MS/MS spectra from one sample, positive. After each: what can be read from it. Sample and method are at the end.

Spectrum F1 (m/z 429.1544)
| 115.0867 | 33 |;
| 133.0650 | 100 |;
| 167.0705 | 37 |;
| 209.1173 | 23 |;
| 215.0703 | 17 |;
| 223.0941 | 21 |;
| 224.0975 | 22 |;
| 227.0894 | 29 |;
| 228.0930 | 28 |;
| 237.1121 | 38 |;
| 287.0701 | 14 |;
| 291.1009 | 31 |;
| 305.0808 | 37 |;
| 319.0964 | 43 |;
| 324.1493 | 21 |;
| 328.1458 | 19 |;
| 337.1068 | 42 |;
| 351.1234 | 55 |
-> Fragments with one fitting formula: 115.0867 C5H11N2O+. RT 3.3 min.

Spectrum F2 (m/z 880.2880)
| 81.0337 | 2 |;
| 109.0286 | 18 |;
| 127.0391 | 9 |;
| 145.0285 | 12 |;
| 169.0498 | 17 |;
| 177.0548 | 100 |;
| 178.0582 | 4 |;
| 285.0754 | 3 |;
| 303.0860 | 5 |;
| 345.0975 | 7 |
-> Tentatively COc1cc(C=CC(=O)OCC2OC(COC(C)=O)(OC3OC(COC(C)=O)C(O)C(OC(C)=O)C3OC(C)=O)C(OC(=O)C=Cc3ccc(O)c(OC)c3)C2O)ccc1O or a related isomer (C40H46O21, [M+NH4]+). Class: Carboxylic acids and derivatives. RT 3.3 min.
Assigned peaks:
  109.0286 = C6H5O2+
  127.0391 = C6H7O3+
  145.0285 = C9H5O2+
  169.0498 = C8H9O4+
  177.0548 = C10H9O3+
  303.0860 = C16H15O6+
  345.0975 = C18H17O7+
Ranked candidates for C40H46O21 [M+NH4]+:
  30% COc1cc(C=CC(=O)OCC2OC(COC(C)=O)(OC3OC(COC(C)=O)C(OC(C)=O)C(O)C3OC(C)=O)C(OC(=O)C=Cc3ccc(O)c(OC)c3)C2O)ccc1O
  19% COc1cc(C=CC(=O)OCC2OC(COC(C)=O)(OC3OC(COC(C)=O)C(O)C(OC(C)=O)C3OC(C)=O)C(OC(=O)C=Cc3ccc(O)c(OC)c3)C2O)ccc1O
  9% COc1cc(C=CC(=O)OCC2OC(COC(C)=O)(OC3OC(COC(C)=O)C(OC(C)=O)C(OC(C)=O)C3O)C(OC(=O)C=Cc3ccc(O)c(OC)c3)C2O)ccc1O
  42% none of these

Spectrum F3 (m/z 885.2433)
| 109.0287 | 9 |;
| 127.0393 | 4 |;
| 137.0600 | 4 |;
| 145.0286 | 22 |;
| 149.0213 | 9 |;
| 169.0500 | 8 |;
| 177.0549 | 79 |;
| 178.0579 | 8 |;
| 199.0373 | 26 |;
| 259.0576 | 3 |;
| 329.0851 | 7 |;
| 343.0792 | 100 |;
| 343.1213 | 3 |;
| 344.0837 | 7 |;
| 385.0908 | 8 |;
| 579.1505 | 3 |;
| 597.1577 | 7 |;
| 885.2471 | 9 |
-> Tentatively COc1cc(C=CC(=O)OCC2OC(COC(C)=O)(OC3OC(COC(C)=O)C(O)C(OC(C)=O)C3OC(C)=O)C(OC(=O)C=Cc3ccc(O)c(OC)c3)C2O)ccc1O or a related isomer (C40H46O21, [M+Na]+). Class: Carboxylic acids and derivatives. RT 3.3 min.
Assigned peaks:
  109.0287 = C6H5O2+
  145.0286 = C9H5O2+
  149.0213 = C6H6NaO3+
  169.0500 = C8H9O4+
  177.0549 = C10H9O3+
  199.0373 = C10H8NaO3+
  329.0851 = C12H18NaO9+
  343.0792 = C16H16NaO7+
  885.2471 = C40H46NaO21+ precursor
Ranked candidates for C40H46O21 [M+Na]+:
  30% COc1cc(C=CC(=O)OCC2OC(COC(C)=O)(OC3OC(COC(C)=O)C(OC(C)=O)C(O)C3OC(C)=O)C(OC(=O)C=Cc3ccc(O)c(OC)c3)C2O)ccc1O
  19% COc1cc(C=CC(=O)OCC2OC(COC(C)=O)(OC3OC(COC(C)=O)C(O)C(OC(C)=O)C3OC(C)=O)C(OC(=O)C=Cc3ccc(O)c(OC)c3)C2O)ccc1O
  12% COc1cc(C=CC(=O)OCC2OC(COC(C)=O)(OC3OC(COC(C)=O)C(OC(C)=O)C(OC(C)=O)C3O)C(OC(=O)C=Cc3ccc(O)c(OC)c3)C2O)ccc1O
  6% COc1cc(C=CC(=O)OCC2OC(CO)(OC3OC(COC(C)=O)C(OC(C)=O)C(OC(C)=O)C3OC(C)=O)C(OC(=O)C=Cc3ccc(O)c(OC)c3)C2O)ccc1O
  33% none of these

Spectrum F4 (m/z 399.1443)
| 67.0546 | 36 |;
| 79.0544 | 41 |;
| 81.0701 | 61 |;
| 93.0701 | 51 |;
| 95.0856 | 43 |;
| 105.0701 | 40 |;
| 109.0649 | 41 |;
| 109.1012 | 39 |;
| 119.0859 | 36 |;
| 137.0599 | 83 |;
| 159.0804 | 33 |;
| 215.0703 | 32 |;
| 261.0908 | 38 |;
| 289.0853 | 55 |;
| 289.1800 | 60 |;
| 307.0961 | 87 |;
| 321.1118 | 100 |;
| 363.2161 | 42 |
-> Fragments with one fitting formula: 119.0859 C9H11+, 109.1012 C8H13+, 105.0701 C8H9+, 95.0856 C7H11+, 93.0701 C7H9+, 81.0701 C6H9+, 79.0544 C6H7+, 67.0546 C5H7+. RT 3.4 min.

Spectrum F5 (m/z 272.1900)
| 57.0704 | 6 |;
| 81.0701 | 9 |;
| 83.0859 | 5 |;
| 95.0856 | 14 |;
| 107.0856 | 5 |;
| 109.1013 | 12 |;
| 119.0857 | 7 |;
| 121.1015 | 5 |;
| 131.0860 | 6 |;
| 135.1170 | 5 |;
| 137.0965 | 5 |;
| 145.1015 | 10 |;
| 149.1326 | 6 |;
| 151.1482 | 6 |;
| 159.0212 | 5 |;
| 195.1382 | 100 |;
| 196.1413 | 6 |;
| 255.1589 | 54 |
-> Fragments with one fitting formula: 151.1482 C11H19+, 149.1326 C11H17+, 121.1015 C9H13+, 109.1013 C8H13+, 95.0856 C7H11+, 83.0859 C6H11+, 81.0701 C6H9+, 57.0704 C4H9+. RT 3.4 min.

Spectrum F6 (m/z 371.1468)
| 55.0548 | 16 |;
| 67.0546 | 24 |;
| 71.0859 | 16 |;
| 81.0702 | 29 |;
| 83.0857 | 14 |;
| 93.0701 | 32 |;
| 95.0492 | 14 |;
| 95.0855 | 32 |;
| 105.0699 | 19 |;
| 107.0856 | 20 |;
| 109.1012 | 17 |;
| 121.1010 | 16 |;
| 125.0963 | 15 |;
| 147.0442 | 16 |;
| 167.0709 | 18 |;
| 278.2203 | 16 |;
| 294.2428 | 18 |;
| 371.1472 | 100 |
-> Ion C16H28KO7+, likely [M+K]+ of C16H28O7; structure open. Another ion of the same compound would help confirm this. RT 3.5 min.
Assigned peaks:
  55.0548 = C4H7+
  67.0546 = C5H7+
  71.0859 = C5H11+
  81.0702 = C6H9+
  83.0857 = C6H11+
  93.0701 = C7H9+
  95.0492 = C6H7O+
  95.0855 = C7H11+
  105.0699 = C8H9+
  107.0856 = C8H11+
  109.1012 = C8H13+
  121.1010 = C9H13+
  125.0963 = C8H13O+
  147.0442 = C9H7O2+
  167.0709 = C9H11O3+
  371.1472 = C16H28KO7+ precursor

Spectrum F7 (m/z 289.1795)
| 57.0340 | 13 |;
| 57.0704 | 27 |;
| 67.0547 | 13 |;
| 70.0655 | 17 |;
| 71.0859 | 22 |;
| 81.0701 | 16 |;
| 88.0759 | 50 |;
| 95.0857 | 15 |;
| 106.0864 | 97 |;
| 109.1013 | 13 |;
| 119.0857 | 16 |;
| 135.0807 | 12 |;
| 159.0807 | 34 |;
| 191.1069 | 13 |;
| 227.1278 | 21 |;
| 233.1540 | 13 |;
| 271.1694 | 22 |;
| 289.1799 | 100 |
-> Losses from the precursor: H2O to 271.1694. Fragments with one fitting formula: 135.0807 C9H11O+, 119.0857 C9H11+, 109.1013 C8H13+, 95.0857 C7H11+, 88.0759 C4H10NO+, 81.0701 C6H9+, 71.0859 C5H11+, 70.0655 C4H8N+, 67.0547 C5H7+, 57.0704 C4H9+, 57.0340 C3H5O+. Often a marker: 70.0655 (proline immonium); isomers are possible. RT 3.6 min.

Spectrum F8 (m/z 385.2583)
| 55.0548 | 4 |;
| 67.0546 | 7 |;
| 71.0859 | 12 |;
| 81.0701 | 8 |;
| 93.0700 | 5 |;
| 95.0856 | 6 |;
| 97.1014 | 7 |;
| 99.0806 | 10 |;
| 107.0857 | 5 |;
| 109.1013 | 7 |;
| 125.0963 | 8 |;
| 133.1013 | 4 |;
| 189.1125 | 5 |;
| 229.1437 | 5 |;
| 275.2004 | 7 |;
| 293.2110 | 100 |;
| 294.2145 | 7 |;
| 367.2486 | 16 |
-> Tentatively the lipid MG 18:3;O2 (C21H36O6, [M+H]+). RT 3.9 min.
Assigned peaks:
  67.0546 = C5H7+
  71.0859 = C5H11+
  81.0701 = C6H9+
  93.0700 = C7H9+
  95.0856 = C7H11+
  97.1014 = C7H13+
  99.0806 = C6H11O+
  107.0857 = C8H11+
  109.1013 = C8H13+
  125.0963 = C8H13O+
  189.1125 = C9H17O4+
  229.1437 = C12H21O4+
  275.2004 = C18H27O2+
  293.2110 = C18H29O3+
  367.2486 = C21H35O5+

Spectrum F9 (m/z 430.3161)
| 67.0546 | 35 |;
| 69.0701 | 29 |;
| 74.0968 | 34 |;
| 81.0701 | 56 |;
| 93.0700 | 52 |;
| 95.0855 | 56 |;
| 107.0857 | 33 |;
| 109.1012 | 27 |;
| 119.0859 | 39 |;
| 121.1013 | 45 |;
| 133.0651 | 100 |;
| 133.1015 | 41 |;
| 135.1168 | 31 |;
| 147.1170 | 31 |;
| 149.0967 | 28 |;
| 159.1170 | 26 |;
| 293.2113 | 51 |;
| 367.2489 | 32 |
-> Best ion formula, uncertain: C23H44NO6+. Another ion of the same compound would help confirm this. RT 3.9 min.
Assigned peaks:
  67.0546 = C5H7+
  69.0701 = C5H9+
  74.0968 = C4H12N+
  81.0701 = C6H9+
  93.0700 = C7H9+
  95.0855 = C7H11+
  107.0857 = C8H11+
  109.1012 = C8H13+
  119.0859 = C9H11+
  121.1013 = C9H13+
  133.0651 = C9H9O+
  133.1015 = C10H13+
  135.1168 = C10H15+
  147.1170 = C11H15+
  149.0967 = C10H13O+
  159.1170 = C12H15+
  367.2489 = C21H35O5+

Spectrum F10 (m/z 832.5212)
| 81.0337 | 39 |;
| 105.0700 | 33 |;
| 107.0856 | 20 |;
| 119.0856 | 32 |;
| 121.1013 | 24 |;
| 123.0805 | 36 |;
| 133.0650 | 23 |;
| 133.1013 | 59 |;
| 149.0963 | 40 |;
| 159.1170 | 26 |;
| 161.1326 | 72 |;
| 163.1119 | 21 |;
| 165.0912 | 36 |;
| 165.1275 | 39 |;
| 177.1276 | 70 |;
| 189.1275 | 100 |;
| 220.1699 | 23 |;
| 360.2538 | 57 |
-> Best ion formula, uncertain: C46H74NO12+. RT 4.1 min.
Assigned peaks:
  81.0337 = C5H5O+
  105.0700 = C8H9+
  107.0856 = C8H11+
  119.0856 = C9H11+
  121.1013 = C9H13+
  123.0805 = C8H11O+
  133.0650 = C9H9O+
  133.1013 = C10H13+
  149.0963 = C10H13O+
  159.1170 = C12H15+
  161.1326 = C12H17+
  163.1119 = C11H15O+
  165.0912 = C10H13O2+
  165.1275 = C11H17O+
  177.1276 = C12H17O+
  189.1275 = C13H17O+
  220.1699 = C14H22NO+
  360.2538 = C22H34NO3+

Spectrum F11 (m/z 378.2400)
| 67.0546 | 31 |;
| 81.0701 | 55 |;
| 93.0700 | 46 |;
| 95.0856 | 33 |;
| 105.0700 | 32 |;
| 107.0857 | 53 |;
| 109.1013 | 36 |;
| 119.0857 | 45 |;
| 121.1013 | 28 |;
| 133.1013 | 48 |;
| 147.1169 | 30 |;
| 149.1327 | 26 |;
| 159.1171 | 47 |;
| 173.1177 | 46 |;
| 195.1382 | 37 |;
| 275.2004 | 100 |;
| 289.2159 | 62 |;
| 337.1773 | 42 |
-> Fragments with one fitting formula: 173.1177 C9H17O3+, 159.1171 C12H15+, 149.1327 C11H17+, 147.1169 C11H15+, 133.1013 C10H13+, 121.1013 C9H13+, 119.0857 C9H11+, 109.1013 C8H13+, 107.0857 C8H11+, 105.0700 C8H9+, 95.0856 C7H11+, 93.0700 C7H9+, 81.0701 C6H9+, 67.0546 C5H7+. Candidate ion formulas, none certain: C18H37NO5P+ (95% of fragment height). RT 4.1 min.

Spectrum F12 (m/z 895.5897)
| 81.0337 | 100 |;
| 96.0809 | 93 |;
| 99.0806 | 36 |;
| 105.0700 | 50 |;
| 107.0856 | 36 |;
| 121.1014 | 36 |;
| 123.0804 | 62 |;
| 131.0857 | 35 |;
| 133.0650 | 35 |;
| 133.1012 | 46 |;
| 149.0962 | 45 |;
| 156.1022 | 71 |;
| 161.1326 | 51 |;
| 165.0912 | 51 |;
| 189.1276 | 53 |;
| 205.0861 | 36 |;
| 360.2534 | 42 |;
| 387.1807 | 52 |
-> Fragments with one fitting formula: 161.1326 C12H17+, 156.1022 C8H14NO2+, 149.0962 C10H13O+, 133.1012 C10H13+, 131.0857 C10H11+, 121.1014 C9H13+, 107.0856 C8H11+, 105.0700 C8H9+, 99.0806 C6H11O+, 96.0809 C6H10N+, 81.0337 C5H5O+. RT 4.1 min.

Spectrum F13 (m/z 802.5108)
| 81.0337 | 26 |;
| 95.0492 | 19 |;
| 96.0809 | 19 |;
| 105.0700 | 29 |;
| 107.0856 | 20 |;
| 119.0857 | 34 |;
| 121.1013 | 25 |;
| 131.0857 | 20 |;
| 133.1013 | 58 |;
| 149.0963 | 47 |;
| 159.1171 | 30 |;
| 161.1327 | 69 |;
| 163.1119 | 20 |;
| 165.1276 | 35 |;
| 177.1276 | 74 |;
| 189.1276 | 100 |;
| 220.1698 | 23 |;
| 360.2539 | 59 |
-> Best ion formula, uncertain: C45H72NO11+. RT 4.2 min.
Assigned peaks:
  81.0337 = C5H5O+
  95.0492 = C6H7O+
  96.0809 = C6H10N+
  105.0700 = C8H9+
  107.0856 = C8H11+
  119.0857 = C9H11+
  121.1013 = C9H13+
  131.0857 = C10H11+
  133.1013 = C10H13+
  149.0963 = C10H13O+
  159.1171 = C12H15+
  161.1327 = C12H17+
  163.1119 = C11H15O+
  165.1276 = C11H17O+
  177.1276 = C12H17O+
  189.1276 = C13H17O+
  220.1698 = C14H22NO+
  360.2539 = C22H34NO3+

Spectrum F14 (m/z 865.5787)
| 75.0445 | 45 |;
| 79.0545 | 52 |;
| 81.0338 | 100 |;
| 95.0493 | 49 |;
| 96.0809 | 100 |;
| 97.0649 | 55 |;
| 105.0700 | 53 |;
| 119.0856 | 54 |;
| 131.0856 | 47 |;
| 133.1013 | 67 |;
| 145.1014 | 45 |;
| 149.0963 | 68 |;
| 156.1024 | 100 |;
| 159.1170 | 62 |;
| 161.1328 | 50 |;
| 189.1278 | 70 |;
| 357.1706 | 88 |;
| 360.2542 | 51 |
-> Fragments with one fitting formula: 161.1328 C12H17+, 159.1170 C12H15+, 156.1024 C8H14NO2+, 149.0963 C10H13O+, 145.1014 C11H13+, 133.1013 C10H13+, 131.0856 C10H11+, 119.0856 C9H11+, 105.0700 C8H9+, 97.0649 C6H9O+, 96.0809 C6H10N+, 95.0493 C6H7O+, 81.0338 C5H5O+, 79.0545 C6H7+, 75.0445 C3H7O2+. RT 4.3 min.

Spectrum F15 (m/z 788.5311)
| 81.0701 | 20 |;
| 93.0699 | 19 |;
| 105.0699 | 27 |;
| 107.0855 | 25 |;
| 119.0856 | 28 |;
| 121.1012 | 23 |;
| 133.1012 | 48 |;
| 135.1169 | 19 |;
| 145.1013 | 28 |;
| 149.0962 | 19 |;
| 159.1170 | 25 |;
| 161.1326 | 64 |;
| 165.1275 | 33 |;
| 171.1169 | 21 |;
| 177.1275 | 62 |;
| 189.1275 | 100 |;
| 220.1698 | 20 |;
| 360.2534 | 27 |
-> Fragments with one fitting formula: 171.1169 C13H15+, 161.1326 C12H17+, 159.1170 C12H15+, 149.0962 C10H13O+, 145.1013 C11H13+, 135.1169 C10H15+, 133.1012 C10H13+, 121.1012 C9H13+, 119.0856 C9H11+, 107.0855 C8H11+, 105.0699 C8H9+, 93.0699 C7H9+, 81.0701 C6H9+. RT 4.5 min.

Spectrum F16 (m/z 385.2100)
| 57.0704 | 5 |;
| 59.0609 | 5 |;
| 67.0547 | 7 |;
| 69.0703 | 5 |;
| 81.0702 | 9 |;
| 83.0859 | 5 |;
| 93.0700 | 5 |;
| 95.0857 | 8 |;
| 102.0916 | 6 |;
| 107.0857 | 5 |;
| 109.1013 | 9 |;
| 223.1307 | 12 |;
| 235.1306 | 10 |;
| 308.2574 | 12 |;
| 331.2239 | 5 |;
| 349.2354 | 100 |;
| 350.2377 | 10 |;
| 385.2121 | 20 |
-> Fragments with one fitting formula: 109.1013 C8H13+, 107.0857 C8H11+, 102.0916 C5H12NO+, 95.0857 C7H11+, 93.0700 C7H9+, 81.0702 C6H9+, 69.0703 C5H9+, 67.0547 C5H7+, 57.0704 C4H9+. RT 4.7 min.

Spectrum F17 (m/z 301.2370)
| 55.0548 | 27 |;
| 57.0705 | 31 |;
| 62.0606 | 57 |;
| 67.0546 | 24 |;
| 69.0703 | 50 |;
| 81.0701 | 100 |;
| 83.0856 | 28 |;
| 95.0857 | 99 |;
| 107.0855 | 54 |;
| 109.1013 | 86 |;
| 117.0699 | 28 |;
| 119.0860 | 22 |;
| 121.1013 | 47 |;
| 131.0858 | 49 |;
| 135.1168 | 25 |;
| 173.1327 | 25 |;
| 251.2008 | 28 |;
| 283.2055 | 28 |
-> Ion C17H33O4+, likely [M+H]+ of C17H32O4; structure open. RT 4.8 min.
Assigned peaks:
  55.0548 = C4H7+
  57.0705 = C4H9+
  67.0546 = C5H7+
  69.0703 = C5H9+
  81.0701 = C6H9+
  83.0856 = C6H11+
  95.0857 = C7H11+
  107.0855 = C8H11+
  109.1013 = C8H13+
  117.0699 = C9H9+
  119.0860 = C9H11+
  121.1013 = C9H13+
  131.0858 = C10H11+
  135.1168 = C10H15+
  251.2008 = C16H27O2+

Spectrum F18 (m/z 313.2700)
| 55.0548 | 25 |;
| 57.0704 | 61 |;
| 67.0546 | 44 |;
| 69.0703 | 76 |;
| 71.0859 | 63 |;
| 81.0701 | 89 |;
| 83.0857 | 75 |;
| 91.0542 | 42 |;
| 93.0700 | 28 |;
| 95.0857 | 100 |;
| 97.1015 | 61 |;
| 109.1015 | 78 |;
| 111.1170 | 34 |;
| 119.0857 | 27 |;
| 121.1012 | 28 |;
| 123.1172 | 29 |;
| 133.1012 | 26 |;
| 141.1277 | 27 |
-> Fragments with one fitting formula: 111.1170 C8H15+, 109.1015 C8H13+, 97.1015 C7H13+, 95.0857 C7H11+, 93.0700 C7H9+, 91.0542 C7H7+, 83.0857 C6H11+, 81.0701 C6H9+, 71.0859 C5H11+, 69.0703 C5H9+, 67.0546 C5H7+, 57.0704 C4H9+, 55.0548 C4H7+. Often a marker: 91.0542 (benzyl or tropylium); isomers are possible. RT 4.8 min.

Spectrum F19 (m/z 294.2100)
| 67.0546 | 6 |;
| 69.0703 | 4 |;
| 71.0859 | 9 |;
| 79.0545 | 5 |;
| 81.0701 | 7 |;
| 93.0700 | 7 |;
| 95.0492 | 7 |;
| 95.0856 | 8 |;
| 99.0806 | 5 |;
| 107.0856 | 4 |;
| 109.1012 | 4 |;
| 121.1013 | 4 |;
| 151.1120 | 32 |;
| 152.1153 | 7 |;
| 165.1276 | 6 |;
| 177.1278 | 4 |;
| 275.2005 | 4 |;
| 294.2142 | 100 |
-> Fragments with one fitting formula: 93.0700 C7H9+, 81.0701 C6H9+, 79.0545 C6H7+, 71.0859 C5H11+, 69.0703 C5H9+, 67.0546 C5H7+. Candidate ion formulas, none certain: C14H32NO3S+ (86% of fragment height). RT 4.8 min.

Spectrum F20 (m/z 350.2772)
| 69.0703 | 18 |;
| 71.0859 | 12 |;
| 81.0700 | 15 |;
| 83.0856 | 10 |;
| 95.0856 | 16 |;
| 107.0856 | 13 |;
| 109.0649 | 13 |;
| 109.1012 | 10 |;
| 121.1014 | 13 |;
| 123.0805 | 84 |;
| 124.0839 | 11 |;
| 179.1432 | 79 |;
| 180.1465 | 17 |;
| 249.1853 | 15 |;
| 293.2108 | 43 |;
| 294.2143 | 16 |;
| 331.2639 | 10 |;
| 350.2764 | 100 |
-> Ion C22H37O3+, likely [M+H]+ of C22H36O3; structure open. What was isolated is the M+1 isotope of that ion. RT 4.8 min.

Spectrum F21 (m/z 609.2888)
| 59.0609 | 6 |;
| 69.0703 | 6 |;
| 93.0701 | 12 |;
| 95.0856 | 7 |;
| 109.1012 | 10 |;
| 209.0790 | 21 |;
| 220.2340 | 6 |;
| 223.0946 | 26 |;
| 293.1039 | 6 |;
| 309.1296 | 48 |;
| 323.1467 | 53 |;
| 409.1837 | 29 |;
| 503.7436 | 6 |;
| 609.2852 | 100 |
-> Fragments with one fitting formula: 109.1012 C8H13+, 95.0856 C7H11+, 93.0701 C7H9+, 69.0703 C5H9+, 59.0609 C2H7N2+. RT 5.0 min.

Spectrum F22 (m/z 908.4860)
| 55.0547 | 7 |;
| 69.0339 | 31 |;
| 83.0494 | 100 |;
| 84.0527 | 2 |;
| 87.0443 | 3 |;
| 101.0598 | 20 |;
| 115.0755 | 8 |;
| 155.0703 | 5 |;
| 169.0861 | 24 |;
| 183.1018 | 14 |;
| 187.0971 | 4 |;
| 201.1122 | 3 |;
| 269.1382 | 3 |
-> Fragments with one fitting formula: 115.0755 C6H11O2+, 101.0598 C5H9O2+, 83.0494 C5H7O+, 69.0339 C4H5O+, 55.0547 C4H7+. RT 5.0 min.

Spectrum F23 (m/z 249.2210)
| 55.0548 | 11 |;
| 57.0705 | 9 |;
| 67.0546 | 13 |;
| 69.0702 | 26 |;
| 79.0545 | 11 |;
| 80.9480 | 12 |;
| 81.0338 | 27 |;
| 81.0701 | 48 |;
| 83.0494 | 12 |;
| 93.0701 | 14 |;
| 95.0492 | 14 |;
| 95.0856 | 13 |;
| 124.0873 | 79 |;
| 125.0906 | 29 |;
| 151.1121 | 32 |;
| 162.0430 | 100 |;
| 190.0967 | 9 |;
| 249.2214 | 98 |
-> Best ion formula, uncertain: C17H29O+. Another ion of the same compound would help confirm this. RT 5.2 min.
Assigned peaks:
  55.0548 = C4H7+
  57.0705 = C4H9+
  67.0546 = C5H7+
  69.0702 = C5H9+
  79.0545 = C6H7+
  81.0338 = C5H5O+
  81.0701 = C6H9+
  83.0494 = C5H7O+
  93.0701 = C7H9+
  95.0492 = C6H7O+
  95.0856 = C7H11+
  151.1121 = C10H15O+
  249.2214 = C17H29O+ precursor

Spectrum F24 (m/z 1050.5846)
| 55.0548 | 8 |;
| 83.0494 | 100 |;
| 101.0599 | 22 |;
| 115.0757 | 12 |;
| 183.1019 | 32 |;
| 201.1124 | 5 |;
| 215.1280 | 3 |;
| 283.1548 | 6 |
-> Fragments with one fitting formula: 115.0757 C6H11O2+, 101.0599 C5H9O2+, 83.0494 C5H7O+, 55.0548 C4H7+. RT 5.5 min.

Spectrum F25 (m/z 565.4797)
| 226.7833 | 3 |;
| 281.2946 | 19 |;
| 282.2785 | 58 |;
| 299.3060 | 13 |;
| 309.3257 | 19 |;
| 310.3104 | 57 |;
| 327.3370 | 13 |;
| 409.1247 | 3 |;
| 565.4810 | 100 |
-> Candidate ion formulas, none certain: C30H65N2O7+ (90% of fragment height). RT 6.8 min.

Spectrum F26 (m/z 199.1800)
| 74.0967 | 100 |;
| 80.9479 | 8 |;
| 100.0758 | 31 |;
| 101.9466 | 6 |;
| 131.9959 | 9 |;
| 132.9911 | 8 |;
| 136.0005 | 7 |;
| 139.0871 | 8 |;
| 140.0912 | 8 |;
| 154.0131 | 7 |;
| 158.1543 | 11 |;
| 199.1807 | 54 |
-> Ion C11H23N2O+, likely [M+H]+ of C11H22N2O; structure open. A better scan would help confirm this. RT 6.9 min.
Assigned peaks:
  74.0967 = C4H12N+
  100.0758 = C5H10NO+
  158.1543 = C9H20NO+
  199.1807 = C11H23N2O+ precursor
Ranked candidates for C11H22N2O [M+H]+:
  31% 3-cyclohexyl-1,1-diethylurea, CCN(CC)C(=O)NC1CCCCC1
  69% none of these

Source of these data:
Source given for the study: environmental samples
Acquired on: Q Exactive
Study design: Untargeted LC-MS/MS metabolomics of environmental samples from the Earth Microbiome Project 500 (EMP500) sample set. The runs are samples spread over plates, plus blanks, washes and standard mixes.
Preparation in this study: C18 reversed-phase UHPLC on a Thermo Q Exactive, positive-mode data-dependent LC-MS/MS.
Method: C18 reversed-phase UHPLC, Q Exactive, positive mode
Project: EMP 500 Metabolomics
MassIVE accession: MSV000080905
